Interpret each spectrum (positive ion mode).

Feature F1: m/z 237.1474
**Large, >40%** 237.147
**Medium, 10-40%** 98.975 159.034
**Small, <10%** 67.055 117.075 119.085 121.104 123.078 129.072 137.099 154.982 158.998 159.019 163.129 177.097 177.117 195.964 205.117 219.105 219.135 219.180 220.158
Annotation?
Best ion formula, uncertain: C14H21O3+. The call may need more than this one scan. RT 0.5 min.

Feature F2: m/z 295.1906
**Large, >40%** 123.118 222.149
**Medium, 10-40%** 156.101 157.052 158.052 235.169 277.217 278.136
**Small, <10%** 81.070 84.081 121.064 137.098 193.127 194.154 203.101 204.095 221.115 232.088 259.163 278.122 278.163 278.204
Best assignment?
Mass differences fit C2H4O2 to 235.169. Peaks explained: 235.169 C15H23O2+, 81.070 C6H9+. Best ion formula, uncertain: C17H27O4+. RT 0.5 min.

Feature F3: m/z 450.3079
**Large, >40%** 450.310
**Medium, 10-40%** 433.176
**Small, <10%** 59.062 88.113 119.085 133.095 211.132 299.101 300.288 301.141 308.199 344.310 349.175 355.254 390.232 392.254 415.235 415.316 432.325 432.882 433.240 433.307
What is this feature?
Best ion formula, uncertain: C23H40N5O4+. Another ion of the same compound would help confirm this. RT 0.9 min.

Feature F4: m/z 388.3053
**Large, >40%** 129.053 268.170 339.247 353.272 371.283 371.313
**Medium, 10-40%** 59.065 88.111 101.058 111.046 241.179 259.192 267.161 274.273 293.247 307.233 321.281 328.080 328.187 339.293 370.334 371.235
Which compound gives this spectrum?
Fragments with one fitting formula: 88.111 C5H14N+. RT 1.4 min.

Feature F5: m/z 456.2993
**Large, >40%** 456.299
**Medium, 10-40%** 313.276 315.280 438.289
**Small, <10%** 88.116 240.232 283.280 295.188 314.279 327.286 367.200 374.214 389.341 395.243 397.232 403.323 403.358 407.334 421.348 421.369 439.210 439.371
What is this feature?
Mass differences fit H2O to 438.289, C2H8NO4P to 315.280. Tentatively the lipid PE O-16:0 (C21H44NO7P, [M+H]+). The selected precursor is its M+2 isotope peak. Confidence 0.60. RT 1.7 min.

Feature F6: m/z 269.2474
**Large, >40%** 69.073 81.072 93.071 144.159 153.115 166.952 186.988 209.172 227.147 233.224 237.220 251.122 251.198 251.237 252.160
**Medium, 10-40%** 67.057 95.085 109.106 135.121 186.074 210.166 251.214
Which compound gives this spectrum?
Mass differences fit H2O to 251.237. Fragments with one fitting formula: 95.085 C7H11+. RT 1.9 min.

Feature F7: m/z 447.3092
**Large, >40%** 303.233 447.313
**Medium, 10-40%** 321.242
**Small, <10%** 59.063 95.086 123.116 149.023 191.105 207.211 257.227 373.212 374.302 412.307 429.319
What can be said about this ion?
Assigned ions: 321.242 C20H33O3+, 303.233 C20H31O2+. Tentatively CC(C)CCCC(C)C1CCC2C(=CC(=O)OC3(C)CCC(O)CC3=O)C(=O)CCC21C (C27H42O5, [M+H]+). Confidence 0.66. RT 2.0 min.
Possible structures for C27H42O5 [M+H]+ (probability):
  CC(C)CCCC(C)C1CCC2C(=CC(=O)OC3(C)CCC(O)CC3=O)C(=O)CCC21C: 66%
  not listed: 34%

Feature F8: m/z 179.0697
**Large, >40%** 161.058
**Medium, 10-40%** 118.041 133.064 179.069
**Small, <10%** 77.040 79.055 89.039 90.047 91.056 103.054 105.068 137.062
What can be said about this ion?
Mass differences fit H2O to 161.058, CH2O2 to 133.064. Composition C10H11O3+; not identified further. Possibly formed in the source. RT 2.1 min.

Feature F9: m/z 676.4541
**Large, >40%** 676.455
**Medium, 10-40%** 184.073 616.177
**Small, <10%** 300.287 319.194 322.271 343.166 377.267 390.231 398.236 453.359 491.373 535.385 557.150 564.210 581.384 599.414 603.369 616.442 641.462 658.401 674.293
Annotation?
Main product ions: 377.267 C23H37O4+, 184.073 C5H15NO4P+. Best ion formula, uncertain: C35H67NO9P+. RT 2.4 min.

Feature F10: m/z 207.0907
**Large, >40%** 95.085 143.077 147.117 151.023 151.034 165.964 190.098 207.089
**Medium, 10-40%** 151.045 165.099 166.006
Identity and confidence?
Fragments with one fitting formula: 95.085 C7H11+. RT 2.6 min.

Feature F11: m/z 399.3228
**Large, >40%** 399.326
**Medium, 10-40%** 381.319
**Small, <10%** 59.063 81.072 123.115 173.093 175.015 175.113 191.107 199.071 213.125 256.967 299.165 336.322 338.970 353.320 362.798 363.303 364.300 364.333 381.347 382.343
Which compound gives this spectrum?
Mass differences fit 2 H2O to 363.303. Best ion formula, uncertain: C27H43O2+. This scan alone may not settle the call. RT 3.0 min.

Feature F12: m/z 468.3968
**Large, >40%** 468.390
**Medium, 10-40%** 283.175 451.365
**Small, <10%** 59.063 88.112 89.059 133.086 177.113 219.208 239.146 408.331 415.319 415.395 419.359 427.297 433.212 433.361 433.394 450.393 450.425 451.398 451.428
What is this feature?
Fragments with one fitting formula: 133.086 C6H13O3+, 89.059 C4H9O2+. Commonly read as 133.086 (polyethylene glycol unit), though other structures fit. RT 3.5 min.

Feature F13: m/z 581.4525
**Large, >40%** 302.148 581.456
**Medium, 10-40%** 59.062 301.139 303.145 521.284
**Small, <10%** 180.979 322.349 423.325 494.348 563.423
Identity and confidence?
Best ion formula, uncertain: C36H62NaO4+. Another ion of the same compound would help confirm this. RT 3.8 min.

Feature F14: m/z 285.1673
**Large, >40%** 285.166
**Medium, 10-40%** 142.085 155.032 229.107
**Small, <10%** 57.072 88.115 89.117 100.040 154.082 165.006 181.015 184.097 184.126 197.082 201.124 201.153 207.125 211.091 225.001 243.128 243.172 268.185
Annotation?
Unassigned. RT 4.3 min.

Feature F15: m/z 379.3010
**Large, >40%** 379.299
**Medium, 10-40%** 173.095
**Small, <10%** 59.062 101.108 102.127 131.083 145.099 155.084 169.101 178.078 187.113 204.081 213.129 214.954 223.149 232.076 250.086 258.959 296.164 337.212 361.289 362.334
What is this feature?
Formula candidates: C27H39O+ 0.76. Assuming C27H39O+: fragments: 361.289 C27H37+, 223.149 C17H19+, 173.095 C12H13O+. RT 4.3 min.

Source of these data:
Organism: Mus musculus
Genotype: RAGE knockout
Material: macrophages
Treatment: palmitate + oleate
Method: QTOF positive mode
Data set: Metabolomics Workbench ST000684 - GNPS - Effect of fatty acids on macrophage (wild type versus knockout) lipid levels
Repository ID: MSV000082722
